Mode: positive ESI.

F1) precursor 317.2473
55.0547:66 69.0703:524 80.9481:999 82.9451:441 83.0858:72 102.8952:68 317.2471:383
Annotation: Ion formula probably C21H33O2+. A better scan would help confirm this. Much of the strong signal is not assigned to this ion. tR 317 s.

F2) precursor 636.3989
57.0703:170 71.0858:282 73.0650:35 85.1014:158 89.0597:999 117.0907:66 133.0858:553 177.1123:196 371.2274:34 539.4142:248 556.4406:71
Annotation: Ion C28H62NO12S+, likely [M+NH4]+ of C28H58O12S; structure open. Class: Organic sulfuric acids and derivatives. tR 282 s.
Annotated peaks: 539.4142 C28H59O9+ loss of H3NO3S; 177.1123 C8H17O4+; 133.0858 C6H13O3+; 117.0907 C6H13O2+; 89.0597 C4H9O2+; 85.1014 C6H13+; 71.0858 C5H11+; 57.0703 C4H9+
Possible structures for C28H58O12S [M+NH4]+ (probability): 0.50 CCCCCCCCCCCCOCCOCCOCCOCCOCCOCCOCCOCCOS(=O)(=O)O; 0.50 none of these

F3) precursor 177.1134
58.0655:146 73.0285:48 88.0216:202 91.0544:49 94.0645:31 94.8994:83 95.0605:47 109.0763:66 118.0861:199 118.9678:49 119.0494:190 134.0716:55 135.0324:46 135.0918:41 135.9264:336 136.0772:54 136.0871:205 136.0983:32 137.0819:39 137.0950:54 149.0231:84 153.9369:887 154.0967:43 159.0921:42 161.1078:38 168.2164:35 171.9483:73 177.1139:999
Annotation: Ion formula probably C9H13N4+. The call may need more than this one scan. tR 335 s.

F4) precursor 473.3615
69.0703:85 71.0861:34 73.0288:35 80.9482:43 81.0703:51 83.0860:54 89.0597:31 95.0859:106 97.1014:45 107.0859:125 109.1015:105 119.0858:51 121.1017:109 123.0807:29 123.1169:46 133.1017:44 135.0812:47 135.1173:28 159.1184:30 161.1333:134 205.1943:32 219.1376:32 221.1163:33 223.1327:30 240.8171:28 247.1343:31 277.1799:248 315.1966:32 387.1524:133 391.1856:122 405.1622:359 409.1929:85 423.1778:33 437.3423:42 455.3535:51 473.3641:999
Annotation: Ion C30H49O4+, likely [M+H]+ of C30H48O4; structure open. tR 259 s.
Annotated peaks: 473.3641 C30H49O4+ precursor; 455.3535 C30H47O3+ loss of H2O; 437.3423 C30H45O2+ loss of 2 H2O; 315.1966 C20H27O3+ loss of C10H22O; 277.1799 C17H25O3+ loss of C13H24O; 247.1343 C15H19O3+; 223.1327 C13H19O3+; 221.1163 C13H17O3+; 219.1376 C14H19O2+; 205.1943 C15H25+; 161.1333 C12H17+; 135.1173 C10H15+; 135.0812 C9H11O+; 133.1017 C10H13+; 123.1169 C9H15+; 123.0807 C8H11O+; 121.1017 C9H13+; 119.0858 C9H11+; 109.1015 C8H13+; 107.0859 C8H11+; 97.1014 C7H13+; 95.0859 C7H11+; 83.0860 C6H11+; 81.0703 C6H9+; 73.0288 C3H5O2+; 71.0861 C5H11+; 69.0703 C5H9+

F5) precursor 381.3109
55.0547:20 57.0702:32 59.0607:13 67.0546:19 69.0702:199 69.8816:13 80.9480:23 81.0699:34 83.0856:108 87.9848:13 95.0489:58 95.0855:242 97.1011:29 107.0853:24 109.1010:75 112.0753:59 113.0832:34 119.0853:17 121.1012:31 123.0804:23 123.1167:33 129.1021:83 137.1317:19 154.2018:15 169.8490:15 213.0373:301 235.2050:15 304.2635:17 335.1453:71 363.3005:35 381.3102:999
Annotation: Ion formula probably C22H41N2O3+. The call may need more than this one scan. tR 236 s.
Annotated peaks: 381.3102 C22H41N2O3+ precursor; 363.3005 C22H39N2O2+ loss of H2O; 304.2635 C20H34NO+ loss of C2H7NO2; 235.2050 C16H27O+ loss of C6H14N2O2; 137.1317 C10H17+; 129.1021 C6H13N2O+; 123.1167 C9H15+; 123.0804 C8H11O+; 121.1012 C9H13+; 119.0853 C9H11+; 112.0753 C6H10NO+; 109.1010 C8H13+; 107.0853 C8H11+; 97.1011 C7H13+; 95.0855 C7H11+; 95.0489 C6H7O+; 83.0856 C6H11+; 81.0699 C6H9+; 69.0702 C5H9+; 67.0546 C5H7+; 59.0607 C2H7N2+; 57.0702 C4H9+; 55.0547 C4H7+

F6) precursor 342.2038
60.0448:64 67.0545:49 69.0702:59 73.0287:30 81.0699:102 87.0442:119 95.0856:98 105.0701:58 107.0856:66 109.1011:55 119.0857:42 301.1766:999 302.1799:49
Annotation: Ion formula probably C16H28N3O5+. The call may need more than this one scan. tR 267 s.
Annotated peaks: 301.1766 C14H25N2O5+ loss of C2H3N; 119.0857 C9H11+; 109.1011 C8H13+; 107.0856 C8H11+; 105.0701 C8H9+; 95.0856 C7H11+; 87.0442 C4H7O2+; 81.0699 C6H9+; 69.0702 C5H9+; 67.0545 C5H7+; 60.0448 C2H6NO+

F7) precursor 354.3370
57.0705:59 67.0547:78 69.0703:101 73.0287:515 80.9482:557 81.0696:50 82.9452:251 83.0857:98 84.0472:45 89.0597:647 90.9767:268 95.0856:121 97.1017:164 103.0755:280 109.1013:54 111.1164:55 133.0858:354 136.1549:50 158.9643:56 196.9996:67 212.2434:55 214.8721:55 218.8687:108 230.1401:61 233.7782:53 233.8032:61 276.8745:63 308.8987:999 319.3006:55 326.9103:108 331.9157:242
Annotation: Composition C22H44NO2+; not identified further. A better scan would help confirm this. Much of the strong signal is not assigned to this ion. tR 328 s.

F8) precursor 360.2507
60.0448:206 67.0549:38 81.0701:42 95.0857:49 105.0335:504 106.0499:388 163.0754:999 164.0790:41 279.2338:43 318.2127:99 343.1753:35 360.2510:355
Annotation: Low-mass fragments fit 106.0499 C3H8NO3+, 60.0448 C2H6NO+. Tentative formulas, best first: C22H34NO3+ 0.23. tR 272 s.

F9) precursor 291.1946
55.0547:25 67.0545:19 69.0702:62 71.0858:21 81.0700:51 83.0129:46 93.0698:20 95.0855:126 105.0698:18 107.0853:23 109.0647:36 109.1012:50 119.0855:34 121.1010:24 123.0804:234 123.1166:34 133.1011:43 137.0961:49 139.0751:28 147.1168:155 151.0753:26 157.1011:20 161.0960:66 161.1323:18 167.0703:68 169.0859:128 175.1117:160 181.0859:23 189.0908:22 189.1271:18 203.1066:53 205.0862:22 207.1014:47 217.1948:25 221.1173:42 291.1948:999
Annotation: Ion C18H27O3+, likely [M+H]+ of C18H26O3; structure open. tR 274 s.
Annotated peaks: 291.1948 C18H27O3+ precursor; 221.1173 C13H17O3+ loss of C5H10; 217.1948 C16H25+ loss of C2H2O3; 207.1014 C12H15O3+ loss of C6H12; 205.0862 C12H13O3+ loss of C6H14; 203.1066 C13H15O2+ loss of C5H12O; 189.1271 C13H17O+ loss of C5H10O2; 189.0908 C12H13O2+ loss of C6H14O; 181.0859 C10H13O3+ loss of C8H14; 175.1117 C12H15O+ loss of C6H12O2; 169.0859 C9H13O3+ loss of C9H14; 167.0703 C9H11O3+ loss of C9H16; 161.1323 C12H17+ loss of C6H10O3; 161.0960 C11H13O+ loss of C7H14O2; 157.1011 C12H13+ loss of C6H14O3; 151.0753 C9H11O2+ loss of C9H16O; 147.1168 C11H15+ loss of C7H12O3; 139.0751 C8H11O2+ loss of C10H16O; 137.0961 C9H13O+ loss of C9H14O2; 133.1011 C10H13+ loss of C8H14O3; 123.1166 C9H15+ loss of C9H12O3; 123.0804 C8H11O+ loss of C10H16O2; 121.1010 C9H13+ loss of C9H14O3; 119.0855 C9H11+ loss of C9H16O3; 109.1012 C8H13+ loss of C10H14O3; 109.0647 C7H9O+ loss of C11H18O2; 107.0853 C8H11+ loss of C10H16O3; 105.0698 C8H9+ loss of C10H18O3; 95.0855 C7H11+ loss of C11H16O3; 93.0698 C7H9+ loss of C11H18O3; 83.0129 C4H3O2+; 81.0700 C6H9+; 71.0858 C5H11+; 69.0702 C5H9+; 67.0545 C5H7+; 55.0547 C4H7+

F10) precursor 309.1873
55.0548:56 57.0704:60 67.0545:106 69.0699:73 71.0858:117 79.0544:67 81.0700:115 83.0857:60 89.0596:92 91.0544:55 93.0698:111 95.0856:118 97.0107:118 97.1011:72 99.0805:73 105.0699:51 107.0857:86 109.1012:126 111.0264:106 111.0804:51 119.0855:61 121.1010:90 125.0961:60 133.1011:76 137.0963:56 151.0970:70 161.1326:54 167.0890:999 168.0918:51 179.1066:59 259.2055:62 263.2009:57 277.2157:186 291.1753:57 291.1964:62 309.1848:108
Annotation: Ion formula probably C18H29O2S+. tR 264 s.
Annotated peaks: 309.1848 C18H29O2S+ precursor; 277.2157 C18H29O2+ loss of S; 263.2009 C17H27O2+ loss of CH2S; 259.2055 C18H27O+ loss of H2OS; 179.1066 C11H15O2+ loss of C7H14S; 167.0890 C10H15S+ loss of C8H14O2; 161.1326 C12H17+ loss of C6H12O2S; 137.0963 C9H13O+ loss of C9H16OS; 133.1011 C10H13+ loss of C8H16O2S; 125.0961 C8H13O+ loss of C10H16OS; 121.1010 C9H13+ loss of C9H16O2S; 119.0855 C9H11+ loss of C9H18O2S; 111.0804 C7H11O+ loss of C11H18OS; 111.0264 C6H7S+ loss of C12H22O2; 109.1012 C8H13+; 107.0857 C8H11+; 105.0699 C8H9+; 99.0805 C6H11O+; 97.1011 C7H13+; 97.0107 C5H5S+; 95.0856 C7H11+; 93.0698 C7H9+; 91.0544 C7H7+; 83.0857 C6H11+; 81.0700 C6H9+; 79.0544 C6H7+; 71.0858 C5H11+; 69.0699 C5H9+; 67.0545 C5H7+; 57.0704 C4H9+; 55.0548 C4H7+

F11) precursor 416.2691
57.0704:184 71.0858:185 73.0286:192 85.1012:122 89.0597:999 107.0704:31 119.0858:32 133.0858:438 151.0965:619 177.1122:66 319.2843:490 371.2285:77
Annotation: [M+NH4]+ of C18H38O7S; a weak lead is 2-[2-(2-dodecoxyethoxy)ethoxy]ethyl hydrogen sulfate, CCCCCCCCCCCCOCCOCCOCCOS(=O)(=O)O or something close to it. Class: Organic sulfuric acids and derivatives. tR 274 s.
Annotated peaks: 319.2843 C18H39O4+ loss of H3NO3S; 177.1122 C8H17O4+; 151.0965 C6H15O4+; 133.0858 C6H13O3+; 89.0597 C4H9O2+; 85.1012 C6H13+; 73.0286 C3H5O2+; 71.0858 C5H11+; 57.0704 C4H9+
Possible structures for C18H38O7S [M+NH4]+ (probability): 0.67 2-[2-(2-dodecoxyethoxy)ethoxy]ethyl hydrogen sulfate, CCCCCCCCCCCCOCCOCCOCCOS(=O)(=O)O; 0.33 none of these

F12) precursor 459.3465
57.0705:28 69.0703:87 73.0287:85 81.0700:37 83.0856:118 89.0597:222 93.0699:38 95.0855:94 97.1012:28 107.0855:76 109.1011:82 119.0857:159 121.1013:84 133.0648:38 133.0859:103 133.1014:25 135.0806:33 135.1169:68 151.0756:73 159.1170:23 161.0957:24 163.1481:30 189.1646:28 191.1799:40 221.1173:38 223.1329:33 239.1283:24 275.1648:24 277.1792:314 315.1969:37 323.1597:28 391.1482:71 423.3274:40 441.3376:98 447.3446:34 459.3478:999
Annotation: Ion formula probably C29H47O4+. tR 246 s.
Annotated peaks: 459.3478 C29H47O4+ precursor; 441.3376 C29H45O3+ loss of H2O; 423.3274 C29H43O2+ loss of 2 H2O; 315.1969 C20H27O3+ loss of C9H20O; 277.1792 C17H25O3+ loss of C12H22O; 275.1648 C17H23O3+ loss of C12H24O; 239.1283 C13H19O4+; 223.1329 C13H19O3+; 221.1173 C13H17O3+; 191.1799 C14H23+; 189.1646 C14H21+; 163.1481 C12H19+; 161.0957 C11H13O+; 159.1170 C12H15+; 151.0756 C9H11O2+; 135.1169 C10H15+; 135.0806 C9H11O+; 133.1014 C10H13+; 133.0648 C9H9O+; 121.1013 C9H13+; 119.0857 C9H11+; 109.1011 C8H13+; 107.0855 C8H11+; 97.1012 C7H13+; 95.0855 C7H11+; 93.0699 C7H9+; 83.0856 C6H11+; 81.0700 C6H9+; 73.0287 C3H5O2+; 69.0703 C5H9+; 57.0705 C4H9+

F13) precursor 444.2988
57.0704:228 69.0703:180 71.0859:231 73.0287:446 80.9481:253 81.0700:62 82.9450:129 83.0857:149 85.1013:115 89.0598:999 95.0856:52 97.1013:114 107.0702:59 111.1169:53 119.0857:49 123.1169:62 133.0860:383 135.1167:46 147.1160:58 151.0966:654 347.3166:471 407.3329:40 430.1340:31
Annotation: [M+NH4]+ of C20H42O7S; a weak lead is 2-[2-(2-tetradecoxyethoxy)ethoxy]ethyl hydrogen sulfate, CCCCCCCCCCCCCCOCCOCCOCCOS(=O)(=O)O or something close to it. Class: Organic sulfuric acids and derivatives. tR 315 s.
Annotated peaks: 347.3166 C20H43O4+ loss of H3NO3S; 151.0966 C6H15O4+; 147.1160 C11H15+; 135.1167 C10H15+; 133.0860 C6H13O3+; 123.1169 C9H15+; 119.0857 C9H11+; 111.1169 C8H15+; 107.0702 C4H11O3+; 97.1013 C7H13+; 95.0856 C7H11+; 89.0598 C4H9O2+; 85.1013 C6H13+; 83.0857 C6H11+; 81.0700 C6H9+; 73.0287 C3H5O2+; 71.0859 C5H11+; 69.0703 C5H9+; 57.0704 C4H9+
Possible structures for C20H42O7S [M+NH4]+ (probability): 0.68 2-[2-(2-tetradecoxyethoxy)ethoxy]ethyl hydrogen sulfate, CCCCCCCCCCCCCCOCCOCCOCCOS(=O)(=O)O; 0.32 none of these

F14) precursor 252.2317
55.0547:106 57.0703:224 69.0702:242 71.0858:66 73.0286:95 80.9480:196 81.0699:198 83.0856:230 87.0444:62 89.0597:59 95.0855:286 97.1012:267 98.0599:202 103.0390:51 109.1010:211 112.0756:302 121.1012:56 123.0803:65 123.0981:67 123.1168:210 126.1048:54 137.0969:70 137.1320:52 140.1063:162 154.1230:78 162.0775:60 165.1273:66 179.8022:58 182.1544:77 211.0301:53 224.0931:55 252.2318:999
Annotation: Ion C16H30NO+, likely [M+H]+ of C16H29NO; structure open. tR 278 s.
Annotated peaks: 252.2318 C16H30NO+ precursor; 182.1544 C11H20NO+ loss of C5H10; 165.1273 C11H17O+ loss of C5H13N; 154.1230 C9H16NO+ loss of C7H14; 140.1063 C8H14NO+ loss of C8H16; 137.1320 C10H17+ loss of C6H13NO; 137.0969 C9H13O+ loss of C7H17N; 123.1168 C9H15+ loss of C7H15NO; 123.0803 C8H11O+ loss of C8H19N; 121.1012 C9H13+ loss of C7H17NO; 112.0756 C6H10NO+ loss of C10H20; 109.1010 C8H13+ loss of C8H17NO; 98.0599 C5H8NO+ loss of C11H22; 97.1012 C7H13+ loss of C9H17NO; 95.0855 C7H11+ loss of C9H19NO; 83.0856 C6H11+ loss of C10H19NO; 81.0699 C6H9+ loss of C10H21NO; 71.0858 C5H11+ loss of C11H19NO; 69.0702 C5H9+ loss of C11H21NO; 57.0703 C4H9+ loss of C12H21NO; 55.0547 C4H7+ loss of C12H23NO

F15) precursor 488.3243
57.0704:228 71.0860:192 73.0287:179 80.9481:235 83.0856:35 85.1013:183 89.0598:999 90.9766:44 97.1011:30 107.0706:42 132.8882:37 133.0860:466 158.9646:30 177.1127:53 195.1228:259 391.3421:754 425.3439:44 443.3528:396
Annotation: Likely CCCCCCCCCCCCCCOCCOCCOCCOCCOS(=O)(=O)O or a close isomer (C22H46O8S, [M+NH4]+). Class: Organic sulfuric acids and derivatives. tR 318 s.
Annotated peaks: 391.3421 C22H47O5+ loss of H3NO3S; 195.1228 C8H19O5+; 177.1127 C8H17O4+; 133.0860 C6H13O3+; 107.0706 C4H11O3+; 89.0598 C4H9O2+; 85.1013 C6H13+; 73.0287 C3H5O2+; 71.0860 C5H11+; 57.0704 C4H9+
Possible structures for C22H46O8S [M+NH4]+ (probability): 0.71 CCCCCCCCCCCCCCOCCOCCOCCOCCOS(=O)(=O)O; 0.29 none of these

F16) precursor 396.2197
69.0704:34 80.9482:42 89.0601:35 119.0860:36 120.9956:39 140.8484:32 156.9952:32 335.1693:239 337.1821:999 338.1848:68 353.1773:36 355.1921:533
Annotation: Tentative formulas, best first: C21H34NO4S+ 0.68. Top candidate: [M+H]+ of C21H33NO4S. Assuming C21H34NO4S+: fragment formulas: 355.1921 C19H31O4S+, 337.1821 C19H29O3S+, 335.1693 C19H27O3S+. tR 288 s.

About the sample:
Source given for the study: environmental samples
Instrument: Q Exactive
Preparation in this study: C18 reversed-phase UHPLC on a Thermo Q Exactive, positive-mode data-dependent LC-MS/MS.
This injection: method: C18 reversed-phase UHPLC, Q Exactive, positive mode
Title: EMP 500 Metabolomics
Accession: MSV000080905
